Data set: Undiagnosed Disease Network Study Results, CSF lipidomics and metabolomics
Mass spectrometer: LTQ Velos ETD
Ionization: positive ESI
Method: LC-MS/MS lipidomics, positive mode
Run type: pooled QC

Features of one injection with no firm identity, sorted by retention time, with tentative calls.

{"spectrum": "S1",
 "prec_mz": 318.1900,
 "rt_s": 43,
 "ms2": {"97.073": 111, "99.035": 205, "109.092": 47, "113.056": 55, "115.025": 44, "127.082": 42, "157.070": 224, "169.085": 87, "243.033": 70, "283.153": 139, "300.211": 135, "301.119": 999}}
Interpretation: Composition C15H28NO6+; not identified further. A better scan would help confirm this. Some main peaks are unassigned, so the spectrum may be mixed.

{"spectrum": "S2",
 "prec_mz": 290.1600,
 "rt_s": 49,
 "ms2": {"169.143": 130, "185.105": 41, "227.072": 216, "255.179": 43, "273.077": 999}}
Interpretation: Composition C13H24NO6+; not identified further. A better scan would help confirm this. Some main peaks are unassigned, so the spectrum may be mixed.

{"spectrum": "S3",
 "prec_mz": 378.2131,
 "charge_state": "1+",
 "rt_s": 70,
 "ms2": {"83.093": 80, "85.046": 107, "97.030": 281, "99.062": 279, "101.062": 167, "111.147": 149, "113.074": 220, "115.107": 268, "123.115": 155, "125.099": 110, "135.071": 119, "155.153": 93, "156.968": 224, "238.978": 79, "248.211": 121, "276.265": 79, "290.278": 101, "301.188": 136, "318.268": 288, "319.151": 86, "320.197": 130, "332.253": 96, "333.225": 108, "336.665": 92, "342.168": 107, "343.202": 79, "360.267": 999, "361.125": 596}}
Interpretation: Tentative composition C17H32NO8+. A better scan would help confirm this. Some main peaks are unassigned, so the spectrum may be mixed.
